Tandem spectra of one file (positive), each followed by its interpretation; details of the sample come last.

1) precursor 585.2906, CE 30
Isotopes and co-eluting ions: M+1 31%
116.0705 [100] = C5H10NO2+
120.0808 [92] = C8H10N+
263.1391 [57] = C14H19N2O3+
295.1652 [50] = C15H23N2O4+
323.1602 [33] = C16H23N2O5+
70.0652 [22] = C4H8N+
182.0815 [18] = C9H12NO3+
470.2312 [15]
251.1399 [7] = C13H19N2O3+
227.1035 [6] = C10H15N2O4+
585.2983 [5] = C30H41N4O8+ precursor
86.0968 [4] = C5H12N+
166.0864 [3]
295.2026 [3]
C30H41N4O8+; most likely C30H40N4O8 as [M+H]+. No structure assigned. Likely class: Carboxylic acids and derivatives. (p = 0.89). tR 796 s.

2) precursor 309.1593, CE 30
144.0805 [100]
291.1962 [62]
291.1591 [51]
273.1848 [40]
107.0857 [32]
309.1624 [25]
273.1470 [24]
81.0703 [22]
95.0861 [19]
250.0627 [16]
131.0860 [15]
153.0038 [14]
Ion formula probably C19H21N2O2+. tR 790 s.

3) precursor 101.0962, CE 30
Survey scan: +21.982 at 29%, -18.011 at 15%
55.0546 [100] = C4H7+
83.0861 [82] = C6H11+
59.0494 [58] = C3H7O+
101.0962 [19] = C6H13O+ precursor
C6H13O+; most likely C6H12O as [M+H]+. No structure assigned. (p = 0.73). tR 801 s.

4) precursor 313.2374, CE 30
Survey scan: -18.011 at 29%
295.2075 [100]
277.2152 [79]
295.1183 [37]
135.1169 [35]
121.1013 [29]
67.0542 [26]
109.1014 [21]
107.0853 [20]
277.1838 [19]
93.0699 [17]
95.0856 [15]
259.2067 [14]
Ion formula probably C18H33O4+. tR 797 s.

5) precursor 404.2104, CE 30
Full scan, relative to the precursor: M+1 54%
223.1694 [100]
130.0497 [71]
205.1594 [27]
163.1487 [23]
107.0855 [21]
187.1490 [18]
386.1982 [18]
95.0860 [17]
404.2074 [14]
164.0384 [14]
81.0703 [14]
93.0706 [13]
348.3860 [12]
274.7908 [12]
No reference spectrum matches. No formula scored well. Fragments with one fitting formula: 163.1487 C12H19+, 130.0497 C5H8NO3+, 107.0855 C8H11+, 95.0860 C7H11+, 81.0703 C6H9+. tR 796 s.

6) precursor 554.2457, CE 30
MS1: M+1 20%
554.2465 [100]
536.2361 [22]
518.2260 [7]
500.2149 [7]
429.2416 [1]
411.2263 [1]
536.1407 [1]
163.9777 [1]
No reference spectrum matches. No formula scored well. Losses from the precursor: H2O to 536.2361, 2 H2O to 518.2260, 3 H2O to 500.2149. tR 795 s.

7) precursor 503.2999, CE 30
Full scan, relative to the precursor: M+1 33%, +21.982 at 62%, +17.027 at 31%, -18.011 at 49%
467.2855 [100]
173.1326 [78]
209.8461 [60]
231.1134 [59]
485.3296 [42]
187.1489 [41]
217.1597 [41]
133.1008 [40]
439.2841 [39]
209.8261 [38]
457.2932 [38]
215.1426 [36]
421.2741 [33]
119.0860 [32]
Ion formula probably C29H43O7+. tR 788 s.

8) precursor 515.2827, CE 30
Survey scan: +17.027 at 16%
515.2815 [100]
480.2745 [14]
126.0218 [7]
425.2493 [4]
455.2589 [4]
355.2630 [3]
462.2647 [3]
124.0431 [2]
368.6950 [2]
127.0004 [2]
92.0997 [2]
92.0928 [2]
Ion formula C24H44NaO10+; adduct and structure open. Another ion of the same compound would help confirm this. tR 792 s.

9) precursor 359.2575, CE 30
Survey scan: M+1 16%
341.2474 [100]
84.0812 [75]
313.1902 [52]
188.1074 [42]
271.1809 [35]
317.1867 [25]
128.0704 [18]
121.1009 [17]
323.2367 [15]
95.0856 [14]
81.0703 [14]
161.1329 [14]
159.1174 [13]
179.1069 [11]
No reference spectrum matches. No formula scored well. Losses from the precursor: H2O to 341.2474, 2 H2O to 323.2367. Fragments with one fitting formula: 161.1329 C12H17+, 159.1174 C12H15+, 128.0704 C6H10NO2+, 121.1009 C9H13+, 95.0856 C7H11+, 84.0812 C5H10N+, 81.0703 C6H9+. Commonly read as 84.0812 (lysine or pipecolate immonium), though other structures fit. tR 788 s.

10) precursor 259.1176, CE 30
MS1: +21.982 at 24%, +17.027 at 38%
69.0335 [100] = C4H5O+
155.0706 [10] = C8H11O3+
87.0444 [8] = C4H7O2+
95.0858 [4] = C7H11+
218.0311 [3]
113.0186 [3]
153.9885 [3]
Ion formula probably C12H19O6+. (p = 0.67). tR 790 s.
Candidates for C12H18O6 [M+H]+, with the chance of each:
30% CC=CC(=O)OCC(O)C(O)COC(=O)C=CC
8% 3-[3-[(Z)-but-2-enoyl]oxybutanoyloxy]butanoic acid, CC=CC(=O)OC(C)CC(=O)OC(C)CC(=O)O
7% 4,8,12-trimethyl-1,5,9-trioxacyclododecane-2,6,10-trione, CC1CC(=O)OC(C)CC(=O)OC(C)CC(=O)O1
6% C=C(C)C(=O)OCC(O)C(O)COC(=O)C(=C)C
49% other

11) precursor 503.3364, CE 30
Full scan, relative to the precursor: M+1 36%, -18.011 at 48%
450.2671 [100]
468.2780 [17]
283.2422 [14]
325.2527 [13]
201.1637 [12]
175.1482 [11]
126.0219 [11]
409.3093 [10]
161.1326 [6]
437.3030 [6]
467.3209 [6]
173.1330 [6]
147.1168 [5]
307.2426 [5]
Ion formula probably C30H47O6+. Much of the strong signal is not assigned to this ion. tR 793 s.

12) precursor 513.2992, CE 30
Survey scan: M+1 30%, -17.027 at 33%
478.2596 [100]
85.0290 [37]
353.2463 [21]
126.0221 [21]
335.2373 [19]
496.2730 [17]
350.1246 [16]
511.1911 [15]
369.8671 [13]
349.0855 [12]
Ion formula C26H45N2O6S+; adduct and structure open. Another ion of the same compound would help confirm this. tR 798 s.

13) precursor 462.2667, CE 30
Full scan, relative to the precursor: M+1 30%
462.2664 [100] = C26H40NO4S+ precursor
337.2520 [51] = C24H33O+
126.0219 [35] = C2H8NO3S+
319.2416 [20] = C24H31+
208.0638 [11] = C7H14NO4S+
209.1324 [11] = C16H17+
227.1430 [11] = C16H19O+
199.1481 [9] = C15H19+
213.1636 [9] = C16H21+
227.1794 [7] = C17H23+
159.1168 [6] = C12H15+
185.1324 [5] = C14H17+
241.1949 [5] = C18H25+
211.1480 [4] = C16H19+
Ion formula probably C26H40NO4S+. Possibly formed in the source. (p = 0.64). tR 795 s.

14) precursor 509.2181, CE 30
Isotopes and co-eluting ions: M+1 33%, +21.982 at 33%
411.2508 [100] = C24H36NaO4+
429.2609 [58] = C24H38NaO5+
442.3272 [4]
178.7876 [4]
105.9804 [4]
101.0279 [3]
232.8980 [3]
Ion formula probably C24H38NaO8S+. (p = 0.74). tR 803 s.

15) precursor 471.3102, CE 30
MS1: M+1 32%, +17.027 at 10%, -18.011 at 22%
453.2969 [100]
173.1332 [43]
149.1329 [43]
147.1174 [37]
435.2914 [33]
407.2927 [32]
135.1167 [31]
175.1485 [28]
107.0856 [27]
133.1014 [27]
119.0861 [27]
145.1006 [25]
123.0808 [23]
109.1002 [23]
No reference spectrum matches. No formula scored well. Fragments with one fitting formula: 173.1332 C13H17+, 149.1329 C11H17+, 147.1174 C11H15+, 135.1167 C10H15+, 133.1014 C10H13+, 123.0808 C8H11O+, 119.0861 C9H11+, 107.0856 C8H11+. tR 794 s.

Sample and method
MS platform: Thermo Q Exactive Orbitrap
Study design: Mouse intestinal contents were profiled by untargeted metabolomics to see how enterotoxigenic Bacteroides fragilis and its toxin BFT change the gut metabolome.
Run details: run type: pooled QC; chromatography: Reversed phase; Thermo Hypersil GOLD aQ (100 x 2.1mm,1.9um); material: Feces
Data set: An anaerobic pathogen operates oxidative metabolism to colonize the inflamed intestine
